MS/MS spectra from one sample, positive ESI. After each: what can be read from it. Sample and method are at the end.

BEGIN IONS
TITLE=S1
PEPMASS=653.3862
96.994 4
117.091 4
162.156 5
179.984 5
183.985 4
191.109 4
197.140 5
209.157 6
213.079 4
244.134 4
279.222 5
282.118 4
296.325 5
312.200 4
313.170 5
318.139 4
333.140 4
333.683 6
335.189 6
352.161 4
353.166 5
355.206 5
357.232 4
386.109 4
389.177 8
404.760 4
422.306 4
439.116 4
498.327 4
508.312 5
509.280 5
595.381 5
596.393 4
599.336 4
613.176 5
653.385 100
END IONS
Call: Ion formula probably C33H58NaO11+. Another ion of the same compound would help confirm this. tR 10.1 min.

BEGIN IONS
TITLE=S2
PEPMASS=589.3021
103.040 4
119.089 4
124.076 10 C7H10NO+
151.079 4
167.088 5
180.102 47 C10H14NO2+
180.134 4 C6H18N3O3+
181.107 7
183.121 4
195.042 4
231.034 4
247.201 6 C12H27N2O3+
271.144 5 C16H19N2O2+
279.174 4
285.125 4
297.125 17 C22H17O+
299.138 100 C17H19N2O3+
300.139 19
301.152 12 C17H21N2O3+
303.167 32 C17H23N2O3+
306.170 4 C17H24NO4+
313.212 5 C16H29N2O4+
319.224 9
329.206 4
331.044 4
337.188 4 C21H25N2O2+
341.226 4
343.167 7 C24H23O2+
352.084 4
364.307 4
399.137 4
464.216 10 C26H30N3O5+
465.223 6 C28H33O6+
466.220 4
467.241 5
490.077 4
END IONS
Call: [M+H]+ of C33H40N4O6; a weak lead is C=CC1=C(C)C(Cc2[nH]c(Cc3[nH]c(C=C4NC(=O)C(C)=C4CC)c(C)c3CCC(=O)O)c(CCC(=O)O)c2C)NC1=O or something close to it. Likely class: Tetrapyrroles and derivatives. tR 10.2 min.

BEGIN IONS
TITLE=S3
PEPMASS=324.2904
91.054 19 C7H7+
93.070 21 C7H9+
95.086 74 C7H11+
97.064 11 C6H9O+
98.059 11 C5H8NO+
105.070 39 C8H9+
106.074 9
107.084 34 C8H11+
109.063 8
109.101 56 C8H13+
110.104 13
113.095 7 C7H13O+
119.085 32 C9H11+
120.086 9
121.101 30 C9H13+
123.117 19 C9H15+
130.083 8
131.084 8
133.101 38 C10H13+
135.115 22
137.095 10 C9H13O+
137.132 9 C10H17+
147.116 35 C11H15+
149.130 19
151.149 8
161.132 27 C12H17+
163.147 18 C12H19+
168.136 9
175.147 9 C13H19+
177.162 8 C13H21+
203.179 7
245.228 11
263.238 20
306.279 100 C20H36NO+ loss of H2O
307.266 36
324.286 11 C20H38NO2+ (precursor)
END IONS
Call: C20H38NO2+; most likely C20H37NO2 as [M+H]+. No structure assigned. tR 10.2 min.

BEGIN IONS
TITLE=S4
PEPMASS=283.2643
91.054 10 C7H7+
93.069 52 C7H9+
94.073 6
95.086 30
97.064 39 C6H9O+
97.101 34 C7H13+
105.071 15
107.085 71 C8H11+
109.100 45 C8H13+
110.105 6
111.079 44
111.115 14 C8H15+
121.101 88 C9H13+
122.105 9
123.117 19 C9H15+
125.095 36 C8H13O+
135.116 100 C10H15+
136.122 11
137.132 7 C10H17+
139.111 35 C9H15O+
143.108 7
149.131 77 C11H17+
150.137 9
151.148 6 C11H19+
153.127 25 C10H17O+
154.128 6
163.147 48
164.149 11
167.143 16 C11H19O+
177.161 23
181.156 18
191.178 16
205.191 9
209.188 14 C14H25O+ loss of C4H10O
247.241 21 C18H31+ loss of 2 H2O
248.245 6
END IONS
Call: Ion formula probably C18H35O2+. Another ion of the same compound would help confirm this. tR 10.3 min.

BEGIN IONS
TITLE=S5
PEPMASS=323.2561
91.054 47 C7H7+
93.070 29 C7H9+
95.085 57 C7H11+
97.100 17 C7H13+
98.060 19
105.069 41 C8H9+
106.072 19
107.086 34 C8H11+
108.086 12
109.102 60 C8H13+
110.103 15
111.120 16
119.088 12
121.101 37 C9H13+
123.119 26
125.095 17 C8H13O+
133.101 44 C10H13+
135.117 52 C10H15+
137.131 26 C10H17+
147.116 19 C11H15+
149.132 61 C11H17+
151.145 18
153.130 25
155.109 13
161.132 49 C12H17+
163.147 41 C12H19+
175.146 18 C13H19+
196.167 18
209.187 14
247.240 25 C18H31+ loss of C2H4O3
252.222 12
263.235 24 C18H31O+ loss of C2H4O2
265.252 17 C18H33O+ loss of C2H2O2
306.279 100
307.261 44
323.255 17 C20H35O3+ (precursor)
END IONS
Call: Ion formula probably C20H35O3+. tR 10.3 min.
Chance of each structure for C20H34O3 [M+H]+: Imbricatolic Acid, C=C1CCC2C(C)(C(=O)O)CCCC2(C)C1CCC(C)CCO 22%; other 78%

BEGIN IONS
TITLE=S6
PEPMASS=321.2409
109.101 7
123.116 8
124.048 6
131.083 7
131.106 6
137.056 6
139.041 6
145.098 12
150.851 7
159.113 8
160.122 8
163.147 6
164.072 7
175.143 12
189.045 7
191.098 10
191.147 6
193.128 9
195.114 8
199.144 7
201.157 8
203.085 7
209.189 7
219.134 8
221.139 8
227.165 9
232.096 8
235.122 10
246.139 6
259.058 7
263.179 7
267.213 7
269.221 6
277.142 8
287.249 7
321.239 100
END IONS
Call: Ion formula C20H33O3+; adduct and structure open. A better scan would help confirm this. tR 10.6 min.

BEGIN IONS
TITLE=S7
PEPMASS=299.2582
91.055 14 C7H7+
93.069 9 C7H9+
95.086 42 C7H11+
97.100 8 C7H13+
105.070 19 C8H9+
107.084 36 C8H11+
109.101 38 C8H13+
119.086 21 C9H11+
121.102 16 C9H13+
123.115 43 C9H15+
124.118 11
133.100 38 C10H13+
135.117 15 C10H15+
137.095 14 C9H13O+
141.128 100 C9H17O+
142.132 12
147.116 33 C11H15+
149.134 15
151.113 16
151.144 17
161.131 27 C12H17+
163.147 17 C12H19+
165.129 8
165.165 10
169.159 26 C11H21O+
175.147 19
183.175 11 C12H23O+
189.161 9
193.160 8
197.192 8
203.180 10
235.240 13 C17H31+ loss of CH2O2 + H2O
245.222 24
253.250 28 C17H33O+ loss of CH2O2
263.234 16
299.262 10
END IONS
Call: Ion formula probably C18H35O3+. Likely class: Fatty Acyls. tR 10.6 min.

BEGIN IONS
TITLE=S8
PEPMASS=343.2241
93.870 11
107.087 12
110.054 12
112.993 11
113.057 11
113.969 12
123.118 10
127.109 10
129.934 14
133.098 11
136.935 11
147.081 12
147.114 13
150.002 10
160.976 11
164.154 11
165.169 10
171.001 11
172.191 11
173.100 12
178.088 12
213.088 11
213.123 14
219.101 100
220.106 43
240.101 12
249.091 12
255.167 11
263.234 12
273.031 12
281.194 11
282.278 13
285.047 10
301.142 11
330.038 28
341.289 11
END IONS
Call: Ion formula C22H31O3+; adduct and structure open. A better scan would help confirm this. Much of the strong signal is not assigned to this ion. tR 10.7 min.

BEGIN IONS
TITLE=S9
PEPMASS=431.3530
60.016 5
95.096 4
103.048 4
123.078 5
133.101 5 C10H13+
138.084 5
141.073 5
144.102 4
144.133 4
145.103 4
147.079 5 C10H11O+
151.035 5
151.075 100 C9H11O2+
152.078 16
159.092 5
175.116 5
177.089 13
180.104 4
188.096 4
189.095 4
190.099 5
191.106 11 C12H15O2+
193.119 4
203.107 8 C13H15O2+
203.150 4
205.129 6
216.115 4
217.122 6 C14H17O2+
221.112 10
231.138 5 C15H19O2+
257.720 4
273.209 6
319.225 4 C20H31O3+
337.201 5
371.193 5
431.348 10 C28H47O3+ (precursor)
END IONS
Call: Ion formula probably C28H47O3+. A better scan would help confirm this. tR 10.8 min.

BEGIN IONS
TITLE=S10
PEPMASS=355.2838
93.070 46 C7H9+
95.085 70 C7H11+
96.087 19
105.068 33
107.085 62 C8H11+
109.063 13 C7H9O+
109.101 68 C8H13+
111.085 16
119.085 41 C9H11+
121.102 45
122.104 15
123.117 55 C9H15+
133.100 62 C10H13+
135.115 63 C10H15+
137.131 35 C10H17+
139.112 18 C9H15O+
147.116 64 C11H15+
149.133 28
150.133 13
151.146 33
161.132 46 C12H17+
163.147 32 C12H19+
165.128 15 C11H17O+
165.164 13 C12H21+
174.145 13
175.147 52 C13H19+
177.165 20
181.158 16 C12H21O+
189.162 19 C14H21+
221.232 14
245.226 91 C18H29+
246.228 27
263.238 100
264.241 20
337.271 62 C21H37O3+ loss of H2O
338.276 23
END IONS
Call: Ion formula C21H39O4+; adduct and structure open. tR 10.9 min.

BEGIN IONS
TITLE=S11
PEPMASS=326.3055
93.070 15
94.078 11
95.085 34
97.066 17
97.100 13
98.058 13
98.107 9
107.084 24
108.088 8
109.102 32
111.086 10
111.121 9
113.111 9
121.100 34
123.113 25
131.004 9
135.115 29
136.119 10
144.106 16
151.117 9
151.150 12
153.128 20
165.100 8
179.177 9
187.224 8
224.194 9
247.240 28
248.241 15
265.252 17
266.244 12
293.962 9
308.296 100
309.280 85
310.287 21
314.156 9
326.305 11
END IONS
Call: Ion formula C20H40NO2+; adduct and structure open. A better scan would help confirm this. tR 11.0 min.

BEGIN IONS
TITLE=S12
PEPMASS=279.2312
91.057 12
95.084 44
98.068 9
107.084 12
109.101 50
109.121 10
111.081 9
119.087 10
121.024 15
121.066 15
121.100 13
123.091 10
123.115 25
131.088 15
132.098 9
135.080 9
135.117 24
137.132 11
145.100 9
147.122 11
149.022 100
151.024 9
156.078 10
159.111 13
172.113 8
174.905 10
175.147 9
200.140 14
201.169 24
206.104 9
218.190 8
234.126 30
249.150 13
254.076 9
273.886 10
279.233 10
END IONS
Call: Ion formula probably C18H31O2+. Much of the strong signal is not assigned to this ion. tR 11.1 min.

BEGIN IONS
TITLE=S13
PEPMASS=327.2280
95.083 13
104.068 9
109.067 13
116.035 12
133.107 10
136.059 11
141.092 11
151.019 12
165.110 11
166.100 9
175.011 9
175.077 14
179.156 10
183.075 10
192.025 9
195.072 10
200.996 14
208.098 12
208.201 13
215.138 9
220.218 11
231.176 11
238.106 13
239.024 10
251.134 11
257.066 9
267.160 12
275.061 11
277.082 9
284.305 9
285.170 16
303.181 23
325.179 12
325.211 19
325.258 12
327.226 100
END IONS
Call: Ion formula probably C20H32NaO2+. A better scan would help confirm this. Much of the strong signal is not assigned to this ion. tR 11.2 min.

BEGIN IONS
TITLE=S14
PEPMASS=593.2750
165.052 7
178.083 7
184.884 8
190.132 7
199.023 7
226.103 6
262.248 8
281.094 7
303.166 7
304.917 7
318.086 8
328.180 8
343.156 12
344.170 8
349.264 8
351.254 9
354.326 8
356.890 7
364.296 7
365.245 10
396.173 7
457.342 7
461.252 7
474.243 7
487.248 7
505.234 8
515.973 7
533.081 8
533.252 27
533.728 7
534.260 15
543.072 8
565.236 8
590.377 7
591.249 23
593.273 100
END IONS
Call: Ion formula probably C32H42NaO9+. A better scan would help confirm this. tR 12.2 min.

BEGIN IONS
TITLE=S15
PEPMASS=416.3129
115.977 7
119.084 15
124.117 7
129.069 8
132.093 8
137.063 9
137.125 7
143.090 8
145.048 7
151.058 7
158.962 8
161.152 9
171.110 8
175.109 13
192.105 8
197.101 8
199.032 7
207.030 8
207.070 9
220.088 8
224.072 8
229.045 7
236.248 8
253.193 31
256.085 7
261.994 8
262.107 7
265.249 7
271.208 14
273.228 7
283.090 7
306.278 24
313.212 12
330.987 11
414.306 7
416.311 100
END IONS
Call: Losses from the precursor: C6H12O6 to 236.248. Small ions: 161.152 C9H21O2+, 129.069 C10H9+. Formula: undetermined. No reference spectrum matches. tR 12.3 min.

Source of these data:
Listed for the study as a whole: Homo sapiens, Rattus norvegicus
Mass spectrometer: maXis
Preparation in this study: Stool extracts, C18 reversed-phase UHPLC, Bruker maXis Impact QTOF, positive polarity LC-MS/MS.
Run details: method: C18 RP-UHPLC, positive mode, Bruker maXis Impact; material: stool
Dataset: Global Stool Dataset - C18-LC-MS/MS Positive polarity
Tags: Stool
MassIVE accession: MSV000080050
